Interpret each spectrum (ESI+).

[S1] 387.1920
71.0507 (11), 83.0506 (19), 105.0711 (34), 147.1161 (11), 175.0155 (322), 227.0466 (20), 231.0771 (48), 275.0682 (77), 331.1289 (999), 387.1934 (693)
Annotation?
Losses from the precursor: C4H8 to 331.1289. Formula candidates: C19H32O6P+ (score 0.35, explains 91%). Elutes at 0.7 min.

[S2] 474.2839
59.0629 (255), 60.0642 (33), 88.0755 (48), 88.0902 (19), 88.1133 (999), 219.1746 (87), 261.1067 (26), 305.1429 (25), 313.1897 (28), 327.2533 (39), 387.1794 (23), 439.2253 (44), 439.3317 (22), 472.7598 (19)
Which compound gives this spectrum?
Low-mass fragments fit 88.1133 C5H14N+. Formula candidates: C27H40NO6+ (score 0.36, explains 55%). Elutes at 0.5 min.

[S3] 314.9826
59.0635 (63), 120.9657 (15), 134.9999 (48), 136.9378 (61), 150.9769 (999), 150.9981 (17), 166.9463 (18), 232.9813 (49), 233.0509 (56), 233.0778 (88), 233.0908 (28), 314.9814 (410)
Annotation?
Likely inorganic or metal-containing ion. This scan alone may not settle the call. Elutes at 0.4 min.

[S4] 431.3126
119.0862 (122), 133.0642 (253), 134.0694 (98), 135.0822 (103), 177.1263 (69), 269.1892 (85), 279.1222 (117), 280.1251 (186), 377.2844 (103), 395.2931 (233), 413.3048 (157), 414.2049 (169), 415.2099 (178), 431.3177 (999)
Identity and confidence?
[M+H]+ of C27H42O4, probably CC(CCCC(C)C1CCC2C3C(O)CC4=CC(=O)CCC4(C)C3CCC12C)C(=O)O. Elutes at 0.8 min.

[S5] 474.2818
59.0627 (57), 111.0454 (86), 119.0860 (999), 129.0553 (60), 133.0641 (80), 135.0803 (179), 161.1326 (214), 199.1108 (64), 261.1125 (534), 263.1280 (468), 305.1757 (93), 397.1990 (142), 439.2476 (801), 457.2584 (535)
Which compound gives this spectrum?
Ion formula probably C27H40NO6+. Elutes at 1.0 min.
Annotated peaks: 119.0860 C9H11+ | 129.0553 C6H9O3+ | 133.0641 C9H9O+ | 135.0803 C9H11O+ | 161.1326 C12H17+ | 199.1108 C14H15O+ | 261.1125 C15H17O4+ | 263.1280 C15H19O4+ | 305.1757 C18H25O4+ | 397.1990 C24H29O5+ loss of C3H11NO | 439.2476 C27H35O5+ loss of H2O + NH3 | 457.2584 C27H37O6+ loss of NH3

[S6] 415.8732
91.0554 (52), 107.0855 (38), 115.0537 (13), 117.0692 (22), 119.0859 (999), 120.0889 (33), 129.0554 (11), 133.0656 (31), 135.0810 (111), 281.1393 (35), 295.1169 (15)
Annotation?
Low-mass fragments fit 119.0859 C9H11+, 91.0554 C7H7+. Elutes at 0.8 min.

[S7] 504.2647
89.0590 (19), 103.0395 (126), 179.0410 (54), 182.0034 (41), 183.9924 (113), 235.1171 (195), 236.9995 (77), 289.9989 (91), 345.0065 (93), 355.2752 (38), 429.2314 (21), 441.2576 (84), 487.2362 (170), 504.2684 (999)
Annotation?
Low-mass fragments fit 103.0395 C4H7O3+, 89.0590 C4H9O2+. Elutes at 0.3 min.

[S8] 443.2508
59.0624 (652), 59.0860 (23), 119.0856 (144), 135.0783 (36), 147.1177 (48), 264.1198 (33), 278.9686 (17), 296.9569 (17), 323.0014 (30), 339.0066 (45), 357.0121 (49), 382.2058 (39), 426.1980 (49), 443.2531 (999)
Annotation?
Low-mass fragments fit 147.1177 C11H15+, 119.0856 C9H11+. Elutes at 0.9 min.

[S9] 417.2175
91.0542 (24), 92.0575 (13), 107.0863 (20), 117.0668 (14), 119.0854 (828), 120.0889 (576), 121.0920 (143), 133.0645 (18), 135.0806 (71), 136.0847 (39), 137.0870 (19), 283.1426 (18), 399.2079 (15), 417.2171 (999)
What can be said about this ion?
Formula candidates: C26H29N2O3+ (score 0.57, explains 78%). The first would be C26H28N2O3 as [M+H]+. Assuming C26H29N2O3+: main product ions: 135.0806 C9H11O+, 119.0854 C9H11+. Elutes at 0.7 min.

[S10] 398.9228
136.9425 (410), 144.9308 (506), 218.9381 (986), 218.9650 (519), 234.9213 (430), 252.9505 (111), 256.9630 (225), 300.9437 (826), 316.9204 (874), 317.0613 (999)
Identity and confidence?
Likely inorganic or metal-containing ion. Elutes at 0.5 min.

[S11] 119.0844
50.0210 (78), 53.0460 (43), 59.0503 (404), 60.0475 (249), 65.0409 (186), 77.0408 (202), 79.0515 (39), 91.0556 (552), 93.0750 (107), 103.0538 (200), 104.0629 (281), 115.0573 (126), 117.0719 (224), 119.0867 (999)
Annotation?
Ion formula probably C9H11+. This scan alone may not settle the call. Elutes at 0.8 min.

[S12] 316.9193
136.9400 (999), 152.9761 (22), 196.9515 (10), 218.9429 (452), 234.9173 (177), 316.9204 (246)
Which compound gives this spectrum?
Probably not a sample metabolite as such: salt cluster ion, C4H9O8PNaK2+. Elutes at 0.4 min.

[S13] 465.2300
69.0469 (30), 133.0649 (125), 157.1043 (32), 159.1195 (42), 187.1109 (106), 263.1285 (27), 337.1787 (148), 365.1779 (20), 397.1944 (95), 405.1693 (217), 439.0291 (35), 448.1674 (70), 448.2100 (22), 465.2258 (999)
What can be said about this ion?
Formula candidates: C29H29N4O2+ (score 0.09, explains 58%). Elutes at 1.1 min.

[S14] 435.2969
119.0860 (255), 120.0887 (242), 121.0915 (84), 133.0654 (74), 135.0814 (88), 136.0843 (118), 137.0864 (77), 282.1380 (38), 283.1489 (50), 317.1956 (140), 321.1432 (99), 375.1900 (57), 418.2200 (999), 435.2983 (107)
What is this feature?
Low-mass fragments fit 135.0814 C9H11O+, 119.0860 C9H11+. Elutes at 0.9 min.

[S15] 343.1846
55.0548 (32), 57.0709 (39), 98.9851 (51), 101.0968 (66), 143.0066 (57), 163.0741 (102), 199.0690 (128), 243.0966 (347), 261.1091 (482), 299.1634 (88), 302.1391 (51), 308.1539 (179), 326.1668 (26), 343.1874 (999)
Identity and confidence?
Low-mass fragments fit 101.0968 C6H13O+, 57.0709 C4H9+, 55.0548 C4H7+. Elutes at 0.5 min.

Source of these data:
Organism or sample type: Homo sapiens
Study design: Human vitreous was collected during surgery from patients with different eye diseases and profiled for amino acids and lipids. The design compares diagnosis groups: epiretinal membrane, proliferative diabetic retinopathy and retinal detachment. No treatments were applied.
Clinical group: proliferative diabetic retinopathy
Material: vitreous body
Method: positive mode
Project: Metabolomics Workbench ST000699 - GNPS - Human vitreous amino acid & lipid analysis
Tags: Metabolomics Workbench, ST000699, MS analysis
